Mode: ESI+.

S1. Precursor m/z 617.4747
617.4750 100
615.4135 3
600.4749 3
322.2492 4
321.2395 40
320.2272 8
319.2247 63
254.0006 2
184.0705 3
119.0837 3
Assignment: C36H66NaO6+; most likely C36H66O6 as [M+Na]+. No structure assigned. Retention time: 625 s.
Peaks: 617.4750 precursor; 321.2395 C18H34NaO3+

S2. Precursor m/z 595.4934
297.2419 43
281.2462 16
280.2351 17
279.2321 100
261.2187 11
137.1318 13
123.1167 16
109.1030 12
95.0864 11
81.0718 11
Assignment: C36H67O6+; most likely C36H66O6 as [M+H]+. No structure assigned. Retention time: 625 s.
Chance of each structure for C36H66O6 [M+H]+: CCCCCCC(O)CC1OC1CCCCCCCC(=O)OC(CC=CCCCCCCCC(=O)O)CCCCCC: 0.07; something else: 0.93
Peaks: 297.2419 C18H33O3+; 281.2462 C18H33O2+; 279.2321 C18H31O2+; 137.1318 C10H17+; 123.1167 C9H15+

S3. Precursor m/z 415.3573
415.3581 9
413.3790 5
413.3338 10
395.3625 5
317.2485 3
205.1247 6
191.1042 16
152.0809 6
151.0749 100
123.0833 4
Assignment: The ion is C28H47O2+. A better scan would help confirm this. Retention time: 625 s.
Chance of each structure for C28H46O2 [M+H]+: CC(=CCCC1(C)CCc2cc(O)c(C)c(C)c2O1)CCCC(C)CCCC(C)C: 0.12; CC(C)=CCCC(C)CCCC(C)CCCC1(C)CCc2cc(O)c(C)c(C)c2O1: 0.10; CC(=CCCC(C)CCCC1(C)CCc2cc(O)c(C)c(C)c2O1)CCCC(C)C: 0.09; CC(=CCCC(C)CCCC1(C)CCc2c(C)c(O)cc(C)c2O1)CCCC(C)C: 0.05; CC(C)=CCCC(C)CCCC(C)CCCC1(C)CCc2c(C)c(O)cc(C)c2O1: 0.04; something else: 0.60
Peaks: 415.3581 precursor; 151.0749 C9H11O2+

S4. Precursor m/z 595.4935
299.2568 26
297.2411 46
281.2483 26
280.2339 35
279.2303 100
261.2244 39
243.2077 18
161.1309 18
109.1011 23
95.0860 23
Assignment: C36H67O6+; most likely C36H66O6 as [M+H]+. No structure assigned. This ion alone may not settle the call. Retention time: 626 s.
Peaks: 299.2568 C18H35O3+; 297.2411 C18H33O3+; 279.2303 C18H31O2+; 109.1011 C8H13+; 95.0860 C7H11+

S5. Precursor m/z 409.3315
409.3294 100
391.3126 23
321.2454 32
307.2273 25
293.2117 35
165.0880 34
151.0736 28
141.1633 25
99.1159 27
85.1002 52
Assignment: Fragments with one fitting formula: 141.1633 C10H21+, 99.1159 C7H15+, 85.1002 C6H13+. No formula scored well. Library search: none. Retention time: 628 s.

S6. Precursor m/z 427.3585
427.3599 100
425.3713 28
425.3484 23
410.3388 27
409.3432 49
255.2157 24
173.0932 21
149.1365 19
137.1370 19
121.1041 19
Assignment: No formula scored well. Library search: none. Retention time: 629 s.

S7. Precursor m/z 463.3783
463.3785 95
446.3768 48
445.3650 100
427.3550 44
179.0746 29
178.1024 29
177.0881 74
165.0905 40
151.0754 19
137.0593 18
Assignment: Best ion formula, uncertain: C29H51O4+. Retention time: 629 s.

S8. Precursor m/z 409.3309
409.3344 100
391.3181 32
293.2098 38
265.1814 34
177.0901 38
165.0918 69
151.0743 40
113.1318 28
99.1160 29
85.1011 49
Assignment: Fragments with one fitting formula: 113.1318 C8H17+, 99.1160 C7H15+, 85.1011 C6H13+. No formula scored well. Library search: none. Retention time: 629 s.

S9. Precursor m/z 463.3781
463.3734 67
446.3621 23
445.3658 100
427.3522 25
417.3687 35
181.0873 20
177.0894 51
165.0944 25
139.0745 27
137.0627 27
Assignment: Neutral losses: H2O to 445.3658. No formula scored well. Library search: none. Retention time: 631 s.

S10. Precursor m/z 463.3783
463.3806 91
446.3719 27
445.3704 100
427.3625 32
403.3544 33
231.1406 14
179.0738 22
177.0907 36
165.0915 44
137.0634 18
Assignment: No formula scored well. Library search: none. Retention time: 632 s.

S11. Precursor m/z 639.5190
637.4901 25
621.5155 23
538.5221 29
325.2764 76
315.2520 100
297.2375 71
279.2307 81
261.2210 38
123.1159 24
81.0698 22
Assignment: Fragments with one fitting formula: 123.1159 C9H15+, 81.0698 C6H9+. No formula scored well. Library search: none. Retention time: 633 s.

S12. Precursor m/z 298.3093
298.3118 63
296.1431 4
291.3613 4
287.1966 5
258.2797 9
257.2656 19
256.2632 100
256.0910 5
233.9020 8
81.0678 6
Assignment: Neutral losses: C3H6 to 256.2632. Tentative formulas, best first: C19H40NO+ 0.18. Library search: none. Retention time: 633 s.

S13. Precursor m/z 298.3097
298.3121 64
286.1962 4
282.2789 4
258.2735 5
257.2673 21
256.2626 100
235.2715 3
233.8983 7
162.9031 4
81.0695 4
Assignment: Neutral losses: C3H6 to 256.2626. Tentative formulas, best first: C19H40NO+ 0.49. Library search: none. Retention time: 634 s.

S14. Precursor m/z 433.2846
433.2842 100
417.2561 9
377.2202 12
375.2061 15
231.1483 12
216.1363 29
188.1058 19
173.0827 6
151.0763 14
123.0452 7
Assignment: Best ion formula, uncertain: C28H37N2O2+. Retention time: 636 s.

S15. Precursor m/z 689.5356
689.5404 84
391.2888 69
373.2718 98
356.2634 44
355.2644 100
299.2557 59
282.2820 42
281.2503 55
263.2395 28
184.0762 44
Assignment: No formula scored well. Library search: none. Retention time: 637 s.

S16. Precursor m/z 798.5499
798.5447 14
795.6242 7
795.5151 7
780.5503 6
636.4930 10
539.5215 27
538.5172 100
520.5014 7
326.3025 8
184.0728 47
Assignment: Tentatively the lipid PI-Cer 34:0;O3 (C40H80NO12P, [M+H]+). Retention time: 639 s.
Peaks: 798.5447 precursor; 636.4930 C34H71NO7P+; 538.5172 C34H68NO3+; 184.0728 C5H15NO4P+

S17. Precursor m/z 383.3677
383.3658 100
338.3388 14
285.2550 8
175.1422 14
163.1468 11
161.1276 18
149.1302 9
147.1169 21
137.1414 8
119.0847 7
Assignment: Best ion formula, uncertain: C28H47+. A better scan would help confirm this. Retention time: 641 s.

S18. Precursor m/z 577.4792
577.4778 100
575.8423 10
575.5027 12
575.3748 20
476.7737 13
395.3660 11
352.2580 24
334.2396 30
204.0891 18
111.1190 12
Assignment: No formula scored well. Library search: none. Retention time: 642 s.

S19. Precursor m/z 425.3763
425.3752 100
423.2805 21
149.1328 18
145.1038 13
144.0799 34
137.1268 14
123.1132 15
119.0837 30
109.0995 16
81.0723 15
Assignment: The ion is C30H49O+. A better scan would help confirm this. Much of the strong signal is not assigned to this ion. Retention time: 642 s.

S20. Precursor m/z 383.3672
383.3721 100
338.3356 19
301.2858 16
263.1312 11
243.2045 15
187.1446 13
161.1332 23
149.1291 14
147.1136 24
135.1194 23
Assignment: No formula scored well. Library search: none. Retention time: 642 s.

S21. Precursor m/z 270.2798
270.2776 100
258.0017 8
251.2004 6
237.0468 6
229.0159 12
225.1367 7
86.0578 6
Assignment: Best ion formula, uncertain: C17H36NO+. A better scan would help confirm this. Retention time: 643 s.

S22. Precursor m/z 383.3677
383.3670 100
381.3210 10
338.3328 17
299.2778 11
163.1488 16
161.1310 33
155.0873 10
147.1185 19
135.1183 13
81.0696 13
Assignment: Best ion formula, uncertain: C28H47+. A better scan would help confirm this. Retention time: 644 s.

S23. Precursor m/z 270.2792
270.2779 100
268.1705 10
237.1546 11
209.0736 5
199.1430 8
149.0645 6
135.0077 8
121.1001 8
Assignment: Best ion formula, uncertain: C17H36NO+. A better scan would help confirm this. Retention time: 645 s.

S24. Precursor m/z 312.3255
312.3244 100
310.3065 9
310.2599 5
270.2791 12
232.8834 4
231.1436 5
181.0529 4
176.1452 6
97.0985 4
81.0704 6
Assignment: Best ion formula, uncertain: C20H42NO+. Retention time: 648 s.

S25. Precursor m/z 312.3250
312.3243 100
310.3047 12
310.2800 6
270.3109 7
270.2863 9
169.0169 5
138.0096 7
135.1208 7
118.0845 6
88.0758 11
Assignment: Best ion formula, uncertain: C20H42NO+. A better scan would help confirm this. Retention time: 649 s.

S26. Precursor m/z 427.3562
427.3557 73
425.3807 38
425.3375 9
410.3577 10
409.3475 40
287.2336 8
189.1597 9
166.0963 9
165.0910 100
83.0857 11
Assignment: C29H47O2+; most likely C29H46O2 as [M+H]+. No structure assigned. Retention time: 649 s.
Chance of each structure for C29H46O2 [M+H]+: CC(C)=CCCC(C)=CCCC(C)CCCC1(C)CCc2c(C)c(O)c(C)c(C)c2O1: 0.14; C=CC(C(C)CCC=C(C)CCCC(C)C)C1(C)CCc2c(C)c(O)c(C)c(C)c2O1: 0.06; Cc1c(C)c2c(c(C)c1O)CCC(C)(CCCC(C)CC=CC(C)C=CCC(C)C)O2: 0.04; something else: 0.76
Peaks: 427.3557 precursor; 409.3475 C29H45O+ (loss of H2O); 165.0910 C10H13O2+; 83.0857 C6H11+

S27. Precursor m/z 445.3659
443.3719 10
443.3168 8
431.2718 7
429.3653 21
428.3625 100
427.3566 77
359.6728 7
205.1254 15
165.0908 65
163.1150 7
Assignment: C29H49O3+; most likely C29H48O3 as [M+H]+. No structure assigned. A better scan would help confirm this. Retention time: 650 s.
Peaks: 428.3625 C29H48O2+•; 427.3566 C29H47O2+ (loss of H2O); 165.0908 C10H13O2+

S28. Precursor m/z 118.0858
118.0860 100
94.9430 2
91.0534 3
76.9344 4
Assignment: The ion is C5H12NO2+. Retention time: 650 s.

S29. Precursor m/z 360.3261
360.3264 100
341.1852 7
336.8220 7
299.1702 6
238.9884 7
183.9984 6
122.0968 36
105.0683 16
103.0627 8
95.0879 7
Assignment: [M+H]+ of C24H41NO; a weak lead is C16 0 N-Acyl 2-phenylethylamine, CCCCCCCCCCCCCCCC(=O)NCCc1ccccc1 or something close to it. Retention time: 650 s.

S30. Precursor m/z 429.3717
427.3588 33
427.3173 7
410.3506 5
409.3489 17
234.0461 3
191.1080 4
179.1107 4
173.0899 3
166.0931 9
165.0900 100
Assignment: Best ion formula, uncertain: C29H49O2+. Retention time: 650 s.
Peaks: 165.0900 C10H13O2+

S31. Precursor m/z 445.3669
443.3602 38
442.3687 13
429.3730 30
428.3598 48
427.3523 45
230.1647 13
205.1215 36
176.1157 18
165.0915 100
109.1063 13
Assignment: Best ion formula, uncertain: C29H49O3+. Retention time: 651 s.

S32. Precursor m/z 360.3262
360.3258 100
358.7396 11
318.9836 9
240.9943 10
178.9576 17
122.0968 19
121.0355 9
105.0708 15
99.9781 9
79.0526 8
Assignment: The ion is C24H42NO+. A better scan would help confirm this. Retention time: 651 s.

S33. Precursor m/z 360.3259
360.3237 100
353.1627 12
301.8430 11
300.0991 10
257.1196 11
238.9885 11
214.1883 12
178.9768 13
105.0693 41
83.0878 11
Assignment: Best ion formula, uncertain: C24H42NO+. Retention time: 653 s.

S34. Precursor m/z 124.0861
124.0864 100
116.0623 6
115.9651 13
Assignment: The ion is C6H10N3+. A better scan would help confirm this. Retention time: 655 s.

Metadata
Sample origin: Mus musculus
MS platform: Bruker impact HD (Q-TOF)
Material: feces
Time: embryonic day 17.5
Study: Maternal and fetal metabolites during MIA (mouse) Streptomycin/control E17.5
